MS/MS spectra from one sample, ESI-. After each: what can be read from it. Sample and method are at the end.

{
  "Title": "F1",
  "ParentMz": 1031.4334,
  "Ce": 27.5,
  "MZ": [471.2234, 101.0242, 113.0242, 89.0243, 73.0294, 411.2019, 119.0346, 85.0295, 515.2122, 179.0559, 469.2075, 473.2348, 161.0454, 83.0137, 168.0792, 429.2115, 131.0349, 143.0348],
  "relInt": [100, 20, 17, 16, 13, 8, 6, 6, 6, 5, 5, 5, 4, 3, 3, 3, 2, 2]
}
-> Best ion formula, uncertain: C48H71O24-. (p = 0.73).
Fragment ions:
73.0294 C3H5O2-
85.0295 C4H5O2-
89.0243 C3H5O3-
101.0242 C4H5O3-
113.0242 C5H5O3-
119.0346 C4H7O4-
161.0454 C6H9O5-
179.0559 C6H11O6-
411.2019 C21H31O8-
469.2075 C23H33O10-
471.2234 C23H35O10-
473.2348 C30H33O5-

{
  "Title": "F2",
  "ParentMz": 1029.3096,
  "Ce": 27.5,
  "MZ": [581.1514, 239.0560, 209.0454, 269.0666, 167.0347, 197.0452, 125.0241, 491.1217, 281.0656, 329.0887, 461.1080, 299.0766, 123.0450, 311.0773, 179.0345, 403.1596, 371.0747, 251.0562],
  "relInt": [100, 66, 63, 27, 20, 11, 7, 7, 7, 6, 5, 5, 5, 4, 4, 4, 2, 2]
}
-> Best ion formula, uncertain: C45H57O27-. (p = 0.57).
Fragment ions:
123.0450 C7H7O2-
125.0241 C6H5O3-
167.0347 C8H7O4-
179.0345 C9H7O4-
197.0452 C9H9O5-
209.0454 C10H9O5-
239.0560 C11H11O6-
269.0666 C12H13O7-
311.0773 C14H15O8-
329.0887 C14H17O9-
491.1217 C23H23O12-
581.1514 C26H29O15-

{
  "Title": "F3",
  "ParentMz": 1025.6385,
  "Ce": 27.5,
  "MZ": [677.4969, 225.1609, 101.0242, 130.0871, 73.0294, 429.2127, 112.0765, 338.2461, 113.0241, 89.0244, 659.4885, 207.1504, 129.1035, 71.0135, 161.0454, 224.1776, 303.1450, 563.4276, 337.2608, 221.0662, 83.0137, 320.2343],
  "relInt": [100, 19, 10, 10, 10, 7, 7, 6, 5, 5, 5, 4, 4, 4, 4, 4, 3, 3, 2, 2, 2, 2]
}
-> Low-mass fragments fit 113.0241 C5H5O3-, 101.0242 C4H5O3-, 73.0294 C3H5O2-.

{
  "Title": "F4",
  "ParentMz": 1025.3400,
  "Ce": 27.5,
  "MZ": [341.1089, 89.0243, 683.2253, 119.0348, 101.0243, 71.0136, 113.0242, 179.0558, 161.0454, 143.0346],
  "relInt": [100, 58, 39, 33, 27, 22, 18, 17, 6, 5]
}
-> Low-mass fragments fit 113.0242 C5H5O3-, 101.0243 C4H5O3-, 89.0243 C3H5O3-, 71.0136 C3H3O2-. Often a marker: 113.0242 (hexuronic acid or hexose fragment), 89.0243 (lactate); isomers are possible.

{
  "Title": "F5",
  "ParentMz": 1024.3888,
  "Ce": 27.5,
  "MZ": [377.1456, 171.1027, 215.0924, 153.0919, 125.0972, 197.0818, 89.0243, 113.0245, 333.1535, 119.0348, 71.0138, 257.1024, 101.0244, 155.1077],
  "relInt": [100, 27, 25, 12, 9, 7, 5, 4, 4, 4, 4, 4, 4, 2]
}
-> Low-mass fragments fit 171.1027 C9H15O3-, 125.0972 C8H13O-, 89.0243 C3H5O3-.

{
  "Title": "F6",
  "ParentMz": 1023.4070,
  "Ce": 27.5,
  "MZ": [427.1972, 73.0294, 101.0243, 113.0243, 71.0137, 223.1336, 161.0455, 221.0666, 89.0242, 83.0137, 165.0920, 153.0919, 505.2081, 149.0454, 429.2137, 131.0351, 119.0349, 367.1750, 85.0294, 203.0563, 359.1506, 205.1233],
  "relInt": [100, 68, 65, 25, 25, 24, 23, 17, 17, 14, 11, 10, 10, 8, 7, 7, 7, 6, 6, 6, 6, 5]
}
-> Low-mass fragments fit 131.0351 C5H7O4-, 113.0243 C5H5O3-, 101.0243 C4H5O3-, 89.0242 C3H5O3-, 85.0294 C4H5O2-, 83.0137 C4H3O2-, 73.0294 C3H5O2-, 71.0137 C3H3O2-. Often a marker: 113.0243 (hexuronic acid or hexose fragment), 89.0242 (lactate); isomers are possible.

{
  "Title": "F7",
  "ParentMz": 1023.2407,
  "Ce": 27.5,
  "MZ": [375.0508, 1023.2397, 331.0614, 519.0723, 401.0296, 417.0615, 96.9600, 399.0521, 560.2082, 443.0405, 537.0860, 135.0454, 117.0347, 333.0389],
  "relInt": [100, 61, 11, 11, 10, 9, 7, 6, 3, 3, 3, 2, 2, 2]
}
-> C48H47O25-; most likely C48H48O25 as [M-H]-. No structure assigned. (p = 0.82).
Fragment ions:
331.0614 C20H11O5-
375.0508 C21H11O7-
417.0615 C23H13O8-
1023.2397 C48H47O25- precursor
Possible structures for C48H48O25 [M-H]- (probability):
O=c1cc(-c2ccc(OC3OC(CO)C(O)C(O)C3O)c(-c3c(O)cc(O)c4c(=O)cc(-c5ccc(OC6OC(CO)C(O)C(O)C6O)cc5)oc34)c2)oc2cc(OC3OC(CO)C(O)C(O)C3O)cc(O)c12: 0.21
O=c1cc(-c2ccc(OC3OC(CO)C(O)C(O)C3O)c(-c3c(O)cc(O)c4c(=O)cc(-c5ccc(OC6OC(CO)C(O)C(OC7OC(CO)C(O)C(O)C7O)C6O)cc5)oc34)c2)oc2cc(O)cc(O)c12 (in silico): 0.09
not listed: 0.70

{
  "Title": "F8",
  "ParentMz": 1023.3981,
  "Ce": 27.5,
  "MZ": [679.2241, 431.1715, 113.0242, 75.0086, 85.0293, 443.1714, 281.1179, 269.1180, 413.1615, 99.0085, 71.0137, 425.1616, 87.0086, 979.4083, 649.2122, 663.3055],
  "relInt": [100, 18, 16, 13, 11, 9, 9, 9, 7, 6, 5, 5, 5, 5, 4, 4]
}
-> Low-mass fragments fit 113.0242 C5H5O3-, 99.0085 C4H3O3-, 85.0293 C4H5O2-, 75.0086 C2H3O3-, 71.0137 C3H3O2-. Often a marker: 113.0242 (hexuronic acid or hexose fragment); isomers are possible.

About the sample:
Species named by the depositors: Selaginella moellendorffii
Mass spectrometer: Q Exactive
Study: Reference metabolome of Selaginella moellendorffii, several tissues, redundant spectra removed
